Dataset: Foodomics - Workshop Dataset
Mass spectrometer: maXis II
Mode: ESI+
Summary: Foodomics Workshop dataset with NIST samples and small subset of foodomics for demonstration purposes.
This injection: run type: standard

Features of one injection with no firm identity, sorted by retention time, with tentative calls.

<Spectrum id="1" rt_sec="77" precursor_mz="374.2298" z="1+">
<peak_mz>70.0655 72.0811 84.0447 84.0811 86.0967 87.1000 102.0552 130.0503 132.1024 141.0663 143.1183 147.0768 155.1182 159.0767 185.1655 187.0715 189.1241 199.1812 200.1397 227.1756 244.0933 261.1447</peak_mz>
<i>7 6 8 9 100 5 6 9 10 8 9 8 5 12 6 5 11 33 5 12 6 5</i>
<ann>"C4H8N+" "C4H10N+" "C4H6NO+" "C5H10N+" "C5H12N+" "" "C4H8NO2+" "C5H8NO3+" "C6H14NO2+" "C6H9N2O2+" "C7H15N2O+" "C5H11N2O3+" "C8H15N2O+" "C6H11N2O3+" "C10H21N2O+ loss of C7H11NO5" "C7H11N2O4+ loss of C10H21NO2" "C8H17N2O3+ loss of C9H15NO3" "C11H23N2O+ loss of C6H9NO5" "C9H18N3O2+ loss of C8H14O4" "C12H23N2O2+ loss of C5H9NO4" "C9H14N3O5+ loss of C8H18O" "C11H21N2O5+ loss of C6H11NO"</ann>
</Spectrum>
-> C17H32N3O6+; most likely C17H31N3O6 as [M+H]+. No structure assigned.
Ranked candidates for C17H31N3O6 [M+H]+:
  Leu-Leu-Glu, CC(C)CC(N)C(=O)NC(CC(C)C)C(=O)NC(CCC(=O)O)C(=O)O: 0.11
  Ile-Leu-Glu, CCC(C)C(N)C(=O)NC(CC(C)C)C(=O)NC(CCC(=O)O)C(=O)O: 0.06
  Ile-Ile-Glu, CCC(C)C(N)C(=O)NC(C(=O)NC(CCC(=O)O)C(=O)O)C(C)CC: 0.04
  none of these: 0.79

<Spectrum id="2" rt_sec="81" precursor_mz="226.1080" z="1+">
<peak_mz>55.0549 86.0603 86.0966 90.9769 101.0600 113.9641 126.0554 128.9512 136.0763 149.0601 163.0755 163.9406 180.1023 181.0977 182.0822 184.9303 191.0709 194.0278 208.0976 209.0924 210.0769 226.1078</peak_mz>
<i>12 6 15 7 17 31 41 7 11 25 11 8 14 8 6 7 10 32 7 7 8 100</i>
<ann>"C4H7+ loss of C7H9NO4" "C4H8NO+ loss of C7H8O3" "C5H12N+ loss of C6H4O4" "" "C5H9O2+ loss of C6H7NO2" "" "C6H8NO2+ loss of C5H8O2" "" "C8H10NO+ loss of C3H6O3" "C9H9O2+ loss of C2H7NO2" "C10H11O2+ loss of CH5NO2" "" "C10H14NO2+ loss of CH2O2" "" "C9H12NO3+ loss of C2H4O" "" "C11H11O3+ loss of H2O + NH3" "" "C11H14NO3+ loss of H2O" "" "C10H12NO4+ loss of CH4" "C11H16NO4+ (precursor)"</ann>
</Spectrum>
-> C11H16NO4+; most likely C11H15NO4 as [M+H]+. No structure assigned.

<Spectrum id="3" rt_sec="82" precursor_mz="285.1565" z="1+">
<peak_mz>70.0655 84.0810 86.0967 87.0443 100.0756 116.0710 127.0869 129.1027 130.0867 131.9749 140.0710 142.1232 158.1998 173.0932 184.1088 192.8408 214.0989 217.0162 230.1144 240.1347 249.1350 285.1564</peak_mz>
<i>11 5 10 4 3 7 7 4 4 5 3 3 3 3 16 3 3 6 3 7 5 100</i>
<ann>"C4H8N+" "C5H10N+" "C5H12N+ loss of C7H9N3O4" "C4H7O2+ loss of C8H14N4O2" "C5H10NO+ loss of C7H11N3O3" "C5H10NO2+ loss of C7H11N3O2" "C6H11N2O+ loss of C6H10N2O3" "C6H13N2O+ loss of C6H8N2O3" "C6H12NO2+ loss of C6H9N3O2" "" "C7H10NO2+ loss of C5H11N3O2" "C8H16NO+ loss of C4H5N3O3" "" "C7H13N2O3+ loss of C5H8N2O" "C8H14N3O2+ loss of C4H7NO2" "" "C12H12N3O+ loss of H9NO3" "" "C9H16N3O4+ loss of C3H5N" "C11H18N3O3+ loss of CH3NO" "C12H17N4O2+ loss of 2 H2O" "C12H21N4O4+ (precursor)"</ann>
</Spectrum>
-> Tentative composition C12H21N4O4+. This spectrum alone may not be enough to confirm it.

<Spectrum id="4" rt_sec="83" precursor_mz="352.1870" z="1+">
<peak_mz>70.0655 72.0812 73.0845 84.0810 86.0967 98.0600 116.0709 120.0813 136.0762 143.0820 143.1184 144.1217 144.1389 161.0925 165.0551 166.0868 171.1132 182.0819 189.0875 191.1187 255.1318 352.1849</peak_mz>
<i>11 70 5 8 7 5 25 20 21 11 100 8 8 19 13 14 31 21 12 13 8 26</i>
<ann>"C4H8N+" "C4H10N+" "" "C5H10N+" "C5H12N+" "C5H8NO+" "C5H10NO2+" "C8H10N+" "C8H10NO+" "C6H11N2O2+" "C7H15N2O+" "" "C8H18NO+" "C6H13N2O3+ loss of C11H13NO2" "C9H9O3+ loss of C8H17N3O2" "C9H12NO2+ loss of C8H14N2O3" "C8H15N2O2+ loss of C9H11NO3" "C9H12NO3+ loss of C8H14N2O2" "C7H13N2O4+ loss of C10H13NO" "C11H15N2O+ loss of C6H11NO4" "" "C17H26N3O5+ (precursor)"</ann>
</Spectrum>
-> [M+H]+ of C17H25N3O5; a weak lead is Ala-Val-Tyr, CC(N)C(=O)NC(C(=O)NC(Cc1ccc(O)cc1)C(=O)O)C(C)C or something close to it. Class: Polypeptides.
Ranked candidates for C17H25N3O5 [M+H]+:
  Ala-Val-Tyr, CC(N)C(=O)NC(C(=O)NC(Cc1ccc(O)cc1)C(=O)O)C(C)C: 0.51
  Val-Ala-Tyr, CC(NC(=O)C(N)C(C)C)C(=O)NC(Cc1ccc(O)cc1)C(=O)O: 0.10
  Gly-Leu-Tyr, CC(C)CC(NC(=O)CN)C(=O)NC(Cc1ccc(O)cc1)C(=O)O: 0.08
  none of these: 0.31

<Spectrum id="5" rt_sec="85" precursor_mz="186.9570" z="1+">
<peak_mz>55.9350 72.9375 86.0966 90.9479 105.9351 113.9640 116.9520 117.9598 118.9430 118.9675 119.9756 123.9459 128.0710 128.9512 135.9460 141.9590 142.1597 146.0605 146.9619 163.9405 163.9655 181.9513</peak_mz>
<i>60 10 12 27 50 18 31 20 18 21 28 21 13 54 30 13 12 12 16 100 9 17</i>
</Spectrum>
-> Reads as inorganic or metal-containing ion.

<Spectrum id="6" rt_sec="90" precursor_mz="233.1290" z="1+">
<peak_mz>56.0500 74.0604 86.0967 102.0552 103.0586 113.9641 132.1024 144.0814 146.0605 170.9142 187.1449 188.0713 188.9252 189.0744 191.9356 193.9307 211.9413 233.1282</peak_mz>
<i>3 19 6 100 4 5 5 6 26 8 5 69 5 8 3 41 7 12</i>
<ann>"" "C3H8NO+ loss of C10H9NO" "C5H12N+ loss of C8H5NO2" "C4H8NO2+ from *C(C(=O)O)N(C)C" "" "" "" "C10H10N+ loss of C3H7NO2" "C9H8NO+ loss of C4H9NO" "" "" "C11H10NO2+ loss of C2H7N" "" "" "" "" "" "C13H17N2O2+ (precursor)"</ann>
</Spectrum>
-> [M+H]+ of C13H16N2O2, probably 2-(dimethylamino)-3-(1H-indol-3-yl)propanoic acid, CN(C)C(Cc1c[nH]c2ccccc12)C(=O)O. Class: Indoles and derivatives.
Ranked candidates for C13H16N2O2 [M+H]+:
  2-(dimethylamino)-3-(1H-indol-3-yl)propanoic acid, CN(C)C(Cc1c[nH]c2ccccc12)C(=O)O: 0.71
  none of these: 0.29

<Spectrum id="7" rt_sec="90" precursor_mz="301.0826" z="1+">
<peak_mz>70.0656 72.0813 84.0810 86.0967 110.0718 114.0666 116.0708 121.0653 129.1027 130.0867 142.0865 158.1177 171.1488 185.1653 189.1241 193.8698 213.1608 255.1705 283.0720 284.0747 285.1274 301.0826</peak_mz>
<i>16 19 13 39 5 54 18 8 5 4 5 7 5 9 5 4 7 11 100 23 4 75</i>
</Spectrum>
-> C15H13N2O5+; most likely C15H12N2O5 as [M+H]+. No structure assigned.

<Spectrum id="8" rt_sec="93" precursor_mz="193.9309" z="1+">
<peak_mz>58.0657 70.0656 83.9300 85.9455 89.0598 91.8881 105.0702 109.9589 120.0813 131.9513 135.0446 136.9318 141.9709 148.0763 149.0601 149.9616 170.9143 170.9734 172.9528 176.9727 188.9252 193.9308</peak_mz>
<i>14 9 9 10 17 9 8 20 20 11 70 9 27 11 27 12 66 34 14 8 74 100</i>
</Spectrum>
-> Reads as inorganic or metal-containing ion.

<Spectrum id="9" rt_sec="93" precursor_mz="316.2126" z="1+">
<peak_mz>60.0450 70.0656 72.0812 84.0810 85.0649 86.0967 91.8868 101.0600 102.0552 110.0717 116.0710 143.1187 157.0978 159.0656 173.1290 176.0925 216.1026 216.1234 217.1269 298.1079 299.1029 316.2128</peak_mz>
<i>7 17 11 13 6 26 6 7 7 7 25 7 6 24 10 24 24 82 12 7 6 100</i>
<ann>"C2H6NO+" "C4H8N+" "C4H10N+" "C5H10N+" "C5H9O+" "C5H12N+" "" "C5H9O2+" "C4H8NO2+" "" "C5H10NO2+" "" "" "C7H11O4+ loss of C9H19NO" "" "C7H14NO4+ loss of C9H16O" "" "C10H18NO4+ loss of C6H12O" "" "" "" "C16H30NO5+ (precursor)"</ann>
</Spectrum>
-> C16H30NO5+; most likely C16H29NO5 as [M+H]+. No structure assigned.
Ranked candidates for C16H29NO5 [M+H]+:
  COC(=O)CCC(=O)OCCN1C(C)(C)CC(O)CC1(C)C: 0.38
  C=C(CC(=O)OC)OOCCN1C(C)(C)CC(O)CC1(C)C: 0.19
  none of these: 0.43

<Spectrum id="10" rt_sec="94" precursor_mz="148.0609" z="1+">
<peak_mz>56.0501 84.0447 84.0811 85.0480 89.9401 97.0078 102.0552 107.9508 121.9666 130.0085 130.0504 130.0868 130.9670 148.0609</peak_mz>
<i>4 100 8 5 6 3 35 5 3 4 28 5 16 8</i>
<ann>"" "C4H6NO+ loss of CH2O2 + H2O" "" "" "" "" "C4H8NO2+ loss of CH2O2" "" "" "" "C5H8NO3+ loss of H2O" "" "" "C5H10NO4+ (precursor)"</ann>
</Spectrum>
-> [M+H]+ of C5H9NO4, probably glutamic acid, NC(CCC(=O)O)C(=O)O. Class: Carboxylic acids and derivatives. A better scan would help confirm this.
Ranked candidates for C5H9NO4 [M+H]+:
  glutamic acid, NC(CCC(=O)O)C(=O)O: 0.88
  none of these: 0.12

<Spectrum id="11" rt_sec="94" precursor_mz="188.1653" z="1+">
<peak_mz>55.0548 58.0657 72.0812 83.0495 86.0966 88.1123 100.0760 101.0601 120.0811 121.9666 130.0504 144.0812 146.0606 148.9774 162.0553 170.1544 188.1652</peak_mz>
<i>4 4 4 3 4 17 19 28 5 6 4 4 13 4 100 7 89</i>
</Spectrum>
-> C10H22NO2+; most likely C10H21NO2 as [M+H]+. No structure assigned.

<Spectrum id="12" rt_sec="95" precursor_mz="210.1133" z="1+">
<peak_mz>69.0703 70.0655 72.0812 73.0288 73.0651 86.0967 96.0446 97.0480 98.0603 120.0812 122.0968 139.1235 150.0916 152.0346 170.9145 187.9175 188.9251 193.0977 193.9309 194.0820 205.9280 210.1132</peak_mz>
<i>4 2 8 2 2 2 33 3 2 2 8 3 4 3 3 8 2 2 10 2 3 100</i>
<ann>"C5H9+ loss of C6H7NO3" "C4H8N+ loss of C7H8O3" "C4H10N+ loss of C7H6O3" "C3H5O2+ loss of C8H11NO" "C4H9O+ loss of C7H7NO2" "C5H12N+ loss of C6H4O3" "C5H6NO+ loss of C6H10O2" "" "C5H8NO+ loss of C6H8O2" "C8H10N+ loss of C3H6O3" "C8H12N+ loss of C3H4O3" "" "C9H12NO+ loss of C2H4O2" "C7H6NO3+ loss of C4H10" "" "" "" "" "" "C10H12NO3+ loss of CH4" "" "C11H16NO3+ (precursor)"</ann>
</Spectrum>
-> Tentative composition C11H16NO3+.

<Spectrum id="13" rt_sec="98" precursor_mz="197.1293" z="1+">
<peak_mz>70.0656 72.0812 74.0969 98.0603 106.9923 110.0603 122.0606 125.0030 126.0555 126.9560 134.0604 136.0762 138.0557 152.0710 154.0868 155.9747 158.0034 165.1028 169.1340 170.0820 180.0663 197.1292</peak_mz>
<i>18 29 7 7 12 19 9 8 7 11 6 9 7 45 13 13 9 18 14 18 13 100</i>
<ann>"C4H8N+ loss of C6H9NO2" "C4H10N+ loss of C6H7NO2" "C4H12N+ loss of C6H5NO2" "C5H8NO+ loss of C5H9NO" "" "C6H8NO+ loss of C4H9NO" "C7H8NO+ loss of C3H9NO" "" "C6H8NO2+ loss of C4H9N" "" "C8H8NO+ loss of C2H9NO" "C8H10NO+ loss of C2H7NO" "C7H8NO2+ loss of C3H9N" "C8H10NO2+ loss of C2H7N" "C8H12NO2+ loss of C2H5N" "" "" "C9H13N2O+ loss of CH4O" "C9H17N2O+ loss of CO" "" "" "C10H17N2O2+ (precursor)"</ann>
</Spectrum>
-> Tentative composition C10H17N2O2+. This spectrum alone may not be enough to confirm it.
Ranked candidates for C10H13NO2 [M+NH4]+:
  phenacetin, CCOc1ccc(NC(C)=O)cc1: 0.32
  none of these: 0.68

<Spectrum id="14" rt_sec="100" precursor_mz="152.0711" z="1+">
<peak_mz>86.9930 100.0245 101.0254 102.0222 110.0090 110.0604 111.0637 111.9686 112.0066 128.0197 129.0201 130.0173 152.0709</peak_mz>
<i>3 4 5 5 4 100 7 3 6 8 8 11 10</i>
<ann>"" "" "" "" "" "C6H8NO+ loss of C2H2O" "" "" "" "" "" "" "C8H10NO2+ (precursor)"</ann>
</Spectrum>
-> Likely Acetaminophen, CC(=O)Nc1ccc(O)cc1 or a close isomer (C8H9NO2, [M+H]+). Class: Phenols.
Ranked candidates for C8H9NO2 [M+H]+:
  Acetaminophen, CC(=O)Nc1ccc(O)cc1: 0.31
  none of these: 0.69

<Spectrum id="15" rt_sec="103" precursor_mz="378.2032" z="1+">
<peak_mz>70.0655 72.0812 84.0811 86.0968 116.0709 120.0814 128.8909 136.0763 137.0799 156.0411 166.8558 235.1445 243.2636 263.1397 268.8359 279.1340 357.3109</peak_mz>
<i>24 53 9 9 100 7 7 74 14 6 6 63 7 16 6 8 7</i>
<ann>"C4H8N+" "C4H10N+" "C5H10N+" "C5H12N+" "C5H10NO2+" "C8H10N+" "" "C8H10NO+" "" "C5H6N3O3+" "" "C13H19N2O2+ loss of C6H9NO3" "" "C14H19N2O3+ loss of C5H9NO2" "" "C14H19N2O4+ loss of C5H9NO" ""</ann>
</Spectrum>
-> [M+H]+ of C19H27N3O5; a weak lead is Tyr-Val-Pro, CC(C)C(NC(=O)C(N)Cc1ccc(O)cc1)C(=O)N1CCCC1C(=O)O or something close to it. Class: Carboxylic acids and derivatives.
Ranked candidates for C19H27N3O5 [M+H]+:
  Val-Tyr-Pro, CC(C)C(N)C(=O)NC(Cc1ccc(O)cc1)C(=O)N1CCCC1C(=O)O: 0.27
  Tyr-Val-Pro, CC(C)C(NC(=O)C(N)Cc1ccc(O)cc1)C(=O)N1CCCC1C(=O)O: 0.20
  none of these: 0.53

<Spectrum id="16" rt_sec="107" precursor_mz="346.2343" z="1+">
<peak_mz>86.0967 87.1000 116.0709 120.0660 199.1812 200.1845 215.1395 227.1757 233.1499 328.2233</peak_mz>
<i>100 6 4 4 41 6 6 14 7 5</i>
<ann>"C5H12N+" "" "" "C4H10NO3+" "C11H23N2O+ loss of C5H9NO4" "" "C10H19N2O3+ loss of C6H13NO2" "C12H23N2O2+ loss of C4H9NO3" "C10H21N2O4+ loss of C6H11NO" "C16H30N3O4+ loss of H2O"</ann>
</Spectrum>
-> [M+H]+ of C16H31N3O5; a weak lead is Leu-Leu-Thr, CC(C)CC(N)C(=O)NC(CC(C)C)C(=O)NC(C(=O)O)C(C)O or something close to it. Class: Polypeptides.

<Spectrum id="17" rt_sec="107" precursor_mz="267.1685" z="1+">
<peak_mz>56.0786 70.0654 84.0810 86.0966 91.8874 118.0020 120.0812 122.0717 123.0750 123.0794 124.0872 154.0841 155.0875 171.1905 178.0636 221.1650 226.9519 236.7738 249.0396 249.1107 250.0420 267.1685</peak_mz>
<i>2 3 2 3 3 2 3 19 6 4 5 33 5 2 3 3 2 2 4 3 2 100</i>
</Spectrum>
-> C12H24N2NaO3+; most likely C12H24N2O3 as [M+Na]+. No structure assigned.

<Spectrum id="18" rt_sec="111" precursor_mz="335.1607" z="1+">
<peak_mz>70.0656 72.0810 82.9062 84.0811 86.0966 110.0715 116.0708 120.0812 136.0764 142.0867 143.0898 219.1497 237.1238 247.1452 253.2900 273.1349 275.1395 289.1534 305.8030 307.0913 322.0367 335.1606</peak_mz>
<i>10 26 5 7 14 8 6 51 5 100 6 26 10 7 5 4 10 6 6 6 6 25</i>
<ann>"C4H8N+" "C4H10N+" "" "C5H10N+" "C5H12N+" "" "C5H10NO2+" "C8H10N+" "C8H10NO+ loss of C9H13NO4" "C7H12NO2+ loss of C10H11NO3" "" "C13H19N2O+ loss of C4H4O4" "C12H17N2O3+ loss of C5H6O2" "C14H19N2O2+ loss of C3H4O3" "" "" "C15H19N2O3+ loss of C2H4O2" "" "" "" "" "C17H23N2O5+ (precursor)"</ann>
</Spectrum>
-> C17H23N2O5+; most likely C17H22N2O5 as [M+H]+. No structure assigned. Class: Carboxylic acids and derivatives.

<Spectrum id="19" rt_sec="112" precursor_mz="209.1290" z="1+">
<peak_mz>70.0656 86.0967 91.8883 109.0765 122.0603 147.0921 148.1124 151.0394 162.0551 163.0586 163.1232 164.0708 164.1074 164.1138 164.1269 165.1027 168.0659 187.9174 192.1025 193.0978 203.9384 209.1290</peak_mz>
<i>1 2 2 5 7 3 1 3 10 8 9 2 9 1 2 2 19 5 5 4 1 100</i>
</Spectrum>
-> Tentative composition C11H17N2O2+.

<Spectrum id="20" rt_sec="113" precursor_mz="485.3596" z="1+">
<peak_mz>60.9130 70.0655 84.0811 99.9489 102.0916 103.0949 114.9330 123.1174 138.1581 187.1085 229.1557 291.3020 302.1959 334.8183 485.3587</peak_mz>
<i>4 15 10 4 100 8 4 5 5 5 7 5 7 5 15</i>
<ann>"" "C4H8N+" "C5H10N+" "" "C5H12NO+" "" "" "C9H15+" "" "C8H15N2O3+" "C11H21N2O3+" "" "" "" "C26H49N2O6+ (precursor)"</ann>
</Spectrum>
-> C26H49N2O6+; most likely C26H48N2O6 as [M+H]+. No structure assigned.
Ranked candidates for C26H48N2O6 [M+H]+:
  CC1(C)CC(OC(=O)CCC(=O)OC2CC(C)(C)N(CCO)C(C)(C)C2)CC(C)(C)N1CCO: 0.45
  CC1(C)CC(C(CC(=O)O)(C(=O)O)C2CC(C)(C)N(CCO)C(C)(C)C2)CC(C)(C)N1CCO: 0.09
  CCON1C(C)(C)CC(OC(=O)CCC(=O)OC2CC(C)(C)N(OCC)C(C)(C)C2)CC1(C)C: 0.09
  CON1C(C)(C)CC(OC(=O)CCCCC(=O)OC2CC(C)(C)N(OC)C(C)(C)C2)CC1(C)C: 0.06
  CC(O)N1C(C)(C)CC(OC(=O)CCC(=O)OC2CC(C)(C)N(C(C)O)C(C)(C)C2)CC1(C)C: 0.04
  none of these: 0.27

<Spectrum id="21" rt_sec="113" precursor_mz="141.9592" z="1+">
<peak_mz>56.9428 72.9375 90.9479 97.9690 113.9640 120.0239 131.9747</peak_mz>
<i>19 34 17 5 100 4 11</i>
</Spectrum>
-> Reads as inorganic or metal-containing ion.

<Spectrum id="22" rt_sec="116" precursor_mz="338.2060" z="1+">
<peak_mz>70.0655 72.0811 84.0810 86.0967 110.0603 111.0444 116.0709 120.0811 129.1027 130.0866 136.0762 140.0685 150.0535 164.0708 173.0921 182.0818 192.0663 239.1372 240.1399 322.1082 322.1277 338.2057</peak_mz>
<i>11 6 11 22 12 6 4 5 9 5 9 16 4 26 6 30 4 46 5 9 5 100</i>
<ann>"C4H8N+" "C4H10N+" "C5H10N+" "C5H12N+" "C6H8NO+" "C6H7O2+" "C5H10NO2+" "C8H10N+" "C6H13N2O+" "C6H12NO2+" "C8H10NO+" "C5H11NNaO2+ loss of C10H18N2O2" "C6H9NNaO2+ loss of C9H20N2O2" "C9H10NO2+ loss of C6H19N2NaO2" "C7H13N2O3+ loss of C8H16NNaO" "C9H12NO3+ loss of C6H17N2NaO" "" "C10H20N2NaO3+ loss of C5H9NO" "" "" "" "C15H29N3NaO4+ (precursor)"</ann>
</Spectrum>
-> C15H29N3NaO4+; most likely C15H29N3O4 as [M+Na]+. No structure assigned.
Ranked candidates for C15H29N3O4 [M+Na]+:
  CC(C)C(N)C(=O)NC(C(=O)NC(C(=O)O)C(C)C)C(C)C: 0.10
  none of these: 0.90
